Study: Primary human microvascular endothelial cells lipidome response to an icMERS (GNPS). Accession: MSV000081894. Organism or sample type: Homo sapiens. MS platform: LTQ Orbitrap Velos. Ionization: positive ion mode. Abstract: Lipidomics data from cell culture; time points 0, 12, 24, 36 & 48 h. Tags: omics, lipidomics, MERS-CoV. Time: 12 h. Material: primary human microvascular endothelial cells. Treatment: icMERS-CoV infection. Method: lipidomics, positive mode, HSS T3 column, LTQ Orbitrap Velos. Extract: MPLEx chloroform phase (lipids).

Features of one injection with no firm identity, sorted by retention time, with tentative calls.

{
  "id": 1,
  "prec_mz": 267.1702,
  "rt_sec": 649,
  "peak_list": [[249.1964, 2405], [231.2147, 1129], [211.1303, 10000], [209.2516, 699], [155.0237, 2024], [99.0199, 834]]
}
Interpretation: The ion is C12H28O4P+. A better scan would help confirm this. Much of the strong signal is not assigned to this ion.

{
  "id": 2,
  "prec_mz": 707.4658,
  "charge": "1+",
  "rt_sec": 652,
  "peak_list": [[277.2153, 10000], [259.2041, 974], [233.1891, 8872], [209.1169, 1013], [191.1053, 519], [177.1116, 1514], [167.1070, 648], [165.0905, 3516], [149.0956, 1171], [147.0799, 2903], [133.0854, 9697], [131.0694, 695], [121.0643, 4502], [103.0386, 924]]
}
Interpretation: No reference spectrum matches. Tentative formulas, best first: C35H67N2O12+ 0.15; C47H63O5+ 0.14; C40H67O10+ 0.08. Fragments with one fitting formula: 167.1070 C10H15O2+, 149.0956 C10H13O+, 103.0386 C4H7O3+.

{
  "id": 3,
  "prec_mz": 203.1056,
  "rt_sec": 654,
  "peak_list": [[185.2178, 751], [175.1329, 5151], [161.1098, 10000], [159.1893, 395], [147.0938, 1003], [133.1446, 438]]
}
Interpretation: The ion is C13H15O2+. A better scan would help confirm this. Much of the strong signal is not assigned to this ion.

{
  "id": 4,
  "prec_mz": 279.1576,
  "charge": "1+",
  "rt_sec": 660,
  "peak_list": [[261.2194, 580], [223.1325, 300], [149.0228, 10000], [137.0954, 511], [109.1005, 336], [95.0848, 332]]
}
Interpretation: C16H23O4+; most likely C16H22O4 as [M+H]+. No structure assigned. Class: Benzene and substituted derivatives.
Fragment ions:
  137.0954: C9H13O+
  149.0228: C8H5O3+
Chance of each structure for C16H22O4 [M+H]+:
  Dibutyl phthalate, CCCCOC(=O)c1ccccc1C(=O)OCCCC: 30%
  Diisobutyl phthalate, CC(C)COC(=O)c1ccccc1C(=O)OCC(C)C: 7%
  MEHP, CCCCC(CC)COC(=O)c1ccccc1C(=O)O: 5%
  none of these: 58%

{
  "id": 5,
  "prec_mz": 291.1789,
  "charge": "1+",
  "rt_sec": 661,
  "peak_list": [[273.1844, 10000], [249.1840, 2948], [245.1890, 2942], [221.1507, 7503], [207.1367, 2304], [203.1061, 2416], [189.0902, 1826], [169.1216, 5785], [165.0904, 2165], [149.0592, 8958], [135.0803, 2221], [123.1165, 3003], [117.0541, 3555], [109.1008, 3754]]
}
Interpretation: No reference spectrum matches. No formula scored well. Fragments with one fitting formula: 135.0803 C9H11O+, 123.1165 C9H15+, 117.0541 C5H9O3+, 109.1008 C8H13+.

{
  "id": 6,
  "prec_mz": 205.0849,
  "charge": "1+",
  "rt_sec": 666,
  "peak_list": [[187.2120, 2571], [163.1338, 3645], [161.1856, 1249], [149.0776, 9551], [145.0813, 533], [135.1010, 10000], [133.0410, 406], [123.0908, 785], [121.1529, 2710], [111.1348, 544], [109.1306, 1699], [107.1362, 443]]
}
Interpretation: The ion is C12H13O3+. A better scan would help confirm this. Much of the strong signal is not assigned to this ion.

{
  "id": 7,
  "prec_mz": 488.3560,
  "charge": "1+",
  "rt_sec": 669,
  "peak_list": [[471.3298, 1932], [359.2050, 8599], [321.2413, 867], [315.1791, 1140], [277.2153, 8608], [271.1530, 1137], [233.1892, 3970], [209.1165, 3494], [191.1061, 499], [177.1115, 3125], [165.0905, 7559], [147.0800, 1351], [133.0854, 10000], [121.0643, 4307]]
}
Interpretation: Likely CC(C)(C)CC(C)(C)c1ccc(OCCOCCOCCOCCOCCOCCO)cc1 (C26H46O7, [M+NH4]+). Class: Benzene and substituted derivatives.
Fragment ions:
  121.0643: C8H9O+
  147.0800: C10H11O+
  165.0905: C10H13O2+
  191.1061: C12H15O2+
  209.1165: C12H17O3+
  233.1892: C16H25O+ from *CCOc1ccc(C(C)(C)CC(C)(C)C)cc1
  271.1530: C14H23O5+
  315.1791: C16H27O6+
  359.2050: C18H31O7+ from *c1ccc(OCCOCCOCCOCCOCCOCCO)cc1
  471.3298: C26H47O7+
Chance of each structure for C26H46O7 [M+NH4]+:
  CC(C)(C)CC(C)(C)c1ccc(OCCOCCOCCOCCOCCOCCO)cc1: 73%
  none of these: 27%

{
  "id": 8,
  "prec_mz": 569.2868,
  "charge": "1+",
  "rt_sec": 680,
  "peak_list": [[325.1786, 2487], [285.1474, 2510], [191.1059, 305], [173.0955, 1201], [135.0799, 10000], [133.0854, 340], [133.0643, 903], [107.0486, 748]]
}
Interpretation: Tentatively CC(C)(c1ccc(O)cc1)c1ccc(OCC(O)COc2ccc(C(C)(C)c3ccc(OCC4CO4)cc3)cc2)cc1 or a related isomer (C36H40O6, [M+H]+).
Fragment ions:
  107.0486: C7H7O+
  133.0643: C9H9O+
  135.0799: C9H11O+
  173.0955: C12H13O+
  285.1474: C18H21O3+
  325.1786: C21H25O3+
Chance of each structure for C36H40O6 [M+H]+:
  CC1(C)c2ccc(cc2)OCC(O)COc2ccc(cc2)C(C)(C)c2ccc(cc2)OCC(O)COc2ccc1cc2: 30%
  CC(C)(c1ccc(O)cc1)c1ccc(OCC(O)COc2ccc(C(C)(C)c3ccc(OCC4CO4)cc3)cc2)cc1: 25%
  none of these: 45%

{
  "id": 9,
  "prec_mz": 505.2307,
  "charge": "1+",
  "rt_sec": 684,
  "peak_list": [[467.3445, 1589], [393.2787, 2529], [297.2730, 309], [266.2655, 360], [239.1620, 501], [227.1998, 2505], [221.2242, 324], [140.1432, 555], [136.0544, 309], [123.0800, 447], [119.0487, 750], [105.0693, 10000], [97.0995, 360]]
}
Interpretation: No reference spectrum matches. No formula scored well. Fragments with one fitting formula: 140.1432 C9H18N+, 105.0693 C8H9+.

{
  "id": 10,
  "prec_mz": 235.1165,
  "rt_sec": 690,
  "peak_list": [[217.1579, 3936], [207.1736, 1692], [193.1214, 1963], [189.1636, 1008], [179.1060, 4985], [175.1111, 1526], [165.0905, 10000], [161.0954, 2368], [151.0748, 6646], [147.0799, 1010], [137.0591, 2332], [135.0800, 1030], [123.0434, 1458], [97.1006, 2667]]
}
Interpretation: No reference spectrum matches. No formula scored well. Fragments with one fitting formula: 135.0800 C9H11O+, 97.1006 C7H13+.

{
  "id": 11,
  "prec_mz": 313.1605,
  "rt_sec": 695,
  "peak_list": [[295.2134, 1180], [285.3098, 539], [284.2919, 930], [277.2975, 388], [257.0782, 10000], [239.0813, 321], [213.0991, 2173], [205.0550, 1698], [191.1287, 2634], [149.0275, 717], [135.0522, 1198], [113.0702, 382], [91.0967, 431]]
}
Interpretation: Tentative composition C14H26NaO6+. A better scan would help confirm this. Much of the strong signal is not assigned to this ion.

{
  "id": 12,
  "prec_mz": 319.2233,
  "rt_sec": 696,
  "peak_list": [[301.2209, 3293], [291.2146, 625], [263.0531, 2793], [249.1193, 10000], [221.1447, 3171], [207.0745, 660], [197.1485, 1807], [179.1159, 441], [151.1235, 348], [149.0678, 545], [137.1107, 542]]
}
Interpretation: Tentative composition C18H32NaO3+. A better scan would help confirm this. Much of the strong signal is not assigned to this ion.

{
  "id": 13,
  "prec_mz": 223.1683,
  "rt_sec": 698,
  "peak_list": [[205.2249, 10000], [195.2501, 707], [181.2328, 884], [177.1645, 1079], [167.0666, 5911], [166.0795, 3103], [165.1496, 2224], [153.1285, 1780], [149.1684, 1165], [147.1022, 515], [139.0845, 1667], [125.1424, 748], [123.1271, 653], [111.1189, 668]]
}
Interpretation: The ion is C14H23O2+. A better scan would help confirm this.

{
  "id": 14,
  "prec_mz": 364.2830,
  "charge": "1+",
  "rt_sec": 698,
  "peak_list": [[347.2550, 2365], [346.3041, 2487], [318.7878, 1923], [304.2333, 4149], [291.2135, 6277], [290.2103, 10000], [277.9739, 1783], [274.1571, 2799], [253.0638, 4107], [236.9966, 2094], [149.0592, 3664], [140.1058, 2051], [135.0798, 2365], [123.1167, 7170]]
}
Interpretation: The ion is C22H38NO3+.

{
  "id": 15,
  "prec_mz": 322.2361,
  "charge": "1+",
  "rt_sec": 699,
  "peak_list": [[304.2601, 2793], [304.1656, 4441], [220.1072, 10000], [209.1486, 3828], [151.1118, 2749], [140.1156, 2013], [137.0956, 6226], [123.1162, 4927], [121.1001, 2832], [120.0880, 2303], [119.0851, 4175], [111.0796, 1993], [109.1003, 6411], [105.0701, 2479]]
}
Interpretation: Tentative composition C19H32NO3+.

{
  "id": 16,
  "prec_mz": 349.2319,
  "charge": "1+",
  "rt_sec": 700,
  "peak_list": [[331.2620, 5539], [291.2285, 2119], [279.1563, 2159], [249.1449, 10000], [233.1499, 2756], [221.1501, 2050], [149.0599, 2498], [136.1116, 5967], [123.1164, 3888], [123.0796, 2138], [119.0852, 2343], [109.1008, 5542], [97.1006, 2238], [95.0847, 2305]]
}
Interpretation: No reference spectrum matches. Tentative formulas, best first: C16H33N2O6+ 0.66. The first would be C16H32N2O6 as [M+H]+. If C16H33N2O6+: main product ions: 249.1449 C10H21N2O5+, 233.1499 C10H21N2O4+, 149.0599 C9H9O2+, 136.1116 C9H14N+, 123.1164 C9H15+, 123.0796 C8H11O+, 119.0852 C9H11+, 109.1008 C8H13+, 97.1006 C7H13+, 95.0847 C7H11+.

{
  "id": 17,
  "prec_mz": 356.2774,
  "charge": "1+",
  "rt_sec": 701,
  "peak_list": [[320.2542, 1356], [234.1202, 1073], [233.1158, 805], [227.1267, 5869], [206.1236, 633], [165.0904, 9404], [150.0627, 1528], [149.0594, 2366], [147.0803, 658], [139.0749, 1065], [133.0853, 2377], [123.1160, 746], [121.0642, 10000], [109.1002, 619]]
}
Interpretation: C20H38NO4+; most likely C20H34O4 as [M+NH4]+. No structure assigned.
Fragment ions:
  109.1002: C8H13+
  121.0642: C8H9O+
  123.1160: C9H15+
  139.0749: C8H11O2+
  147.0803: C10H11O+
  149.0594: C9H9O2+
  165.0904: C10H13O2+
  227.1267: C12H19O4+
Chance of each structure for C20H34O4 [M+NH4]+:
  CC(C)(C)CC(C)(C)c1ccc(OCCOCCOCCO)cc1: 27%
  2-[2-(2-octoxyethoxy)ethoxy]ethoxybenzene, CCCCCCCCOCCOCCOCCOc1ccccc1: 5%
  none of these: 68%

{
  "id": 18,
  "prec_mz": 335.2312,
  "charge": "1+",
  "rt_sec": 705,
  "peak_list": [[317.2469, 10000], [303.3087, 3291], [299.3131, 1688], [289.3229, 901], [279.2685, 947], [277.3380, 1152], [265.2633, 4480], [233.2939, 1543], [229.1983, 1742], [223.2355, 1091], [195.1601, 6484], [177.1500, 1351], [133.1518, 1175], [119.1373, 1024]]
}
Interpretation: Tentative composition C19H31N2O3+. A better scan would help confirm this. Much of the strong signal is not assigned to this ion.

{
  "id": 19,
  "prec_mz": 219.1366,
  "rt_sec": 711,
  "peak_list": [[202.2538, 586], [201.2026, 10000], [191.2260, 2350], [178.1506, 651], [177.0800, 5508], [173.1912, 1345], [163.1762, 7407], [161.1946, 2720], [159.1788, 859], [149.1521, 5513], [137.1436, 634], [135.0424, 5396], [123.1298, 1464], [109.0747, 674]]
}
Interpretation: The ion is C14H19O2+. A better scan would help confirm this. Much of the strong signal is not assigned to this ion.

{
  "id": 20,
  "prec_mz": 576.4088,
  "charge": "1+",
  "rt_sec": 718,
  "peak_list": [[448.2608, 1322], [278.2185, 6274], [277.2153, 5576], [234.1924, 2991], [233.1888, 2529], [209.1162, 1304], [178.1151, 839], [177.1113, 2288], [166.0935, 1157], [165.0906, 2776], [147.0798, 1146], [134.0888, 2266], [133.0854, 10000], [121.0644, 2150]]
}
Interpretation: Tentatively Anapoe-X-114, CC(C)(C)CC(C)(C)c1ccc(OCCOCCOCCOCCOCCOCCOCCOCCO)cc1 or a related isomer (C30H54O9, [M+NH4]+).
Fragment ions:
  121.0644: C8H9O+
  133.0854: C6H13O3+
  147.0798: C10H11O+
  165.0906: C10H13O2+
  177.1113: C8H17O4+
  209.1162: C12H17O3+
  233.1888: C16H25O+
  277.2153: C18H29O2+
Chance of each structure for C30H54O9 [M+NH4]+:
  Anapoe-X-114, CC(C)(C)CC(C)(C)c1ccc(OCCOCCOCCOCCOCCOCCOCCOCCO)cc1: 47%
  CCCCCCCCc1ccc(OCCOCCOCCOCCOCCOCCOCCOCCO)cc1: 8%
  none of these: 45%

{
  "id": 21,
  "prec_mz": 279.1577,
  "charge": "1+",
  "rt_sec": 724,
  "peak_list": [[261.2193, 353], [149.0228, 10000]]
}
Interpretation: C16H23O4+; most likely C16H22O4 as [M+H]+. No structure assigned. Class: Benzene and substituted derivatives.
Fragment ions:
  149.0228: C8H5O3+
Chance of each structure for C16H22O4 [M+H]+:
  Dibutyl phthalate, CCCCOC(=O)c1ccccc1C(=O)OCCCC: 30%
  Diisobutyl phthalate, CC(C)COC(=O)c1ccccc1C(=O)OCC(C)C: 7%
  MEHP, CCCCC(CC)COC(=O)c1ccccc1C(=O)O: 5%
  none of these: 58%

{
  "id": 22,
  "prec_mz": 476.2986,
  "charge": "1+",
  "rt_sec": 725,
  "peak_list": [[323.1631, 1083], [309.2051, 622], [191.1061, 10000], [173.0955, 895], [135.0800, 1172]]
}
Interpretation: Likely CCCCOCCOCC(O)COc1ccc(C(C)(C)c2ccc(OCC3CO3)cc2)cc1 (C27H38O6, [M+NH4]+). Class: Benzene and substituted derivatives.
Fragment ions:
  135.0800: C9H11O+
  173.0955: C12H13O+
  191.1061: C12H15O2+ from *C(C)(C)c1ccc(OCC2CO2)cc1
  309.2051: C18H29O4+ from *C(C)(C)c1ccc(OCC(O)COCCOCCCC)cc1
Chance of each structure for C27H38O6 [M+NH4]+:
  CCCCOCCOCC(O)COc1ccc(C(C)(C)c2ccc(OCC3CO3)cc2)cc1: 78%
  none of these: 22%

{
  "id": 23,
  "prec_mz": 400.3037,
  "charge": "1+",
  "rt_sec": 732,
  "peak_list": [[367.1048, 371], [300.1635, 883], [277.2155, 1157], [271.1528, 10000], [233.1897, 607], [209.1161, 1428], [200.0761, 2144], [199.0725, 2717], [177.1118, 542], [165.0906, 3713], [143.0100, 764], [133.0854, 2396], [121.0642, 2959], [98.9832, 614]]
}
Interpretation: Tentatively Triton X-45(n=4), CC(C)(C)CC(C)(C)c1ccc(OCCOCCOCCOCCO)cc1 (C22H38O5, [M+NH4]+).
Fragment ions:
  121.0642: C8H9O+
  165.0906: C10H13O2+
  209.1161: C12H17O3+
  271.1528: C14H23O5+
Chance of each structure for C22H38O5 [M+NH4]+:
  Triton X-45(n=4), CC(C)(C)CC(C)(C)c1ccc(OCCOCCOCCOCCO)cc1: 70%
  none of these: 30%

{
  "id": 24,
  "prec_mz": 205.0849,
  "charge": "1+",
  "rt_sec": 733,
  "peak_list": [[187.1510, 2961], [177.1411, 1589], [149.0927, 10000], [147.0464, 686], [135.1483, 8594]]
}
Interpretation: Tentative composition C12H13O3+. A better scan would help confirm this. Much of the strong signal is not assigned to this ion.

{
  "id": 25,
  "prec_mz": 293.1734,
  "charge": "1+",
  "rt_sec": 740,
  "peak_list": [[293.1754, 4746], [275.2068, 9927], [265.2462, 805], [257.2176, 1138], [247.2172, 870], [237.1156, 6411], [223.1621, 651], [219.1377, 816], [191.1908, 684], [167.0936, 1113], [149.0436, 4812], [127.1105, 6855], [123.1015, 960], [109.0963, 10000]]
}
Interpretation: Tentative composition C17H25O4+. Much of the strong signal is not assigned to this ion.

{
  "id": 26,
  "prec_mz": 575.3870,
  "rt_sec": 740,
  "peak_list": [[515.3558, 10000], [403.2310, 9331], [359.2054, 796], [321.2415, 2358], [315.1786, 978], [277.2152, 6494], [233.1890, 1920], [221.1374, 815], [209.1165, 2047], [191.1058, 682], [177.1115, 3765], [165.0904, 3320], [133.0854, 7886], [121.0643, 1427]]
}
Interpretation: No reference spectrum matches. Tentative formulas, best first: C29H55N2O9+ 0.30.

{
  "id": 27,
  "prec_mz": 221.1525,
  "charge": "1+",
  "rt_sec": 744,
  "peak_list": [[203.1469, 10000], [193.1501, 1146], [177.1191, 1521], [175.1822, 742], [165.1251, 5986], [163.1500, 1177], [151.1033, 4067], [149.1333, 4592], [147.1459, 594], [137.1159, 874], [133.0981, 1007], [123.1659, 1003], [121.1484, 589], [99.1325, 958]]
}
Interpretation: The ion is C14H21O2+. A better scan would help confirm this. Much of the strong signal is not assigned to this ion.

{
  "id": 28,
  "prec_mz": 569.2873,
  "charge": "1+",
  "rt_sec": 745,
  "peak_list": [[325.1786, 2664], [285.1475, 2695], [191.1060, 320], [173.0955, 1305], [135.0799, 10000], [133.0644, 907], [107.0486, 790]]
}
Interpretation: Tentatively CC(C)(c1ccc(O)cc1)c1ccc(OCC(O)COc2ccc(C(C)(C)c3ccc(OCC4CO4)cc3)cc2)cc1 or a related isomer (C36H40O6, [M+H]+).
Fragment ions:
  107.0486: C7H7O+
  133.0644: C9H9O+
  135.0799: C9H11O+
  173.0955: C12H13O+
  285.1475: C18H21O3+
  325.1786: C21H25O3+
Chance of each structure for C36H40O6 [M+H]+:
  CC1(C)c2ccc(cc2)OCC(O)COc2ccc(cc2)C(C)(C)c2ccc(cc2)OCC(O)COc2ccc1cc2: 30%
  CC(C)(c1ccc(O)cc1)c1ccc(OCC(O)COc2ccc(C(C)(C)c3ccc(OCC4CO4)cc3)cc2)cc1: 25%
  none of these: 45%

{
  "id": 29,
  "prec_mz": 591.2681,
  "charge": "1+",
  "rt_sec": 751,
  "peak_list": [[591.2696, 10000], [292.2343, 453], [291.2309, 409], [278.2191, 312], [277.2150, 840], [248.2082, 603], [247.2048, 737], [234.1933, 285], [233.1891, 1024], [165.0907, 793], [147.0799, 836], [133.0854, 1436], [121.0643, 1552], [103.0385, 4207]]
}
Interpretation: Tentative composition C36H40NaO6+. Another ion of the same compound would help confirm this.
Fragment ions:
  103.0385: C4H7O3+
  121.0643: C8H9O+
  147.0799: C10H11O+
  165.0907: C10H13O2+
  233.1891: C16H25O+
  247.2048: C17H27O+
  277.2150: C18H29O2+
  291.2309: C19H31O2+
  591.2696: C36H40NaO6+ (precursor)
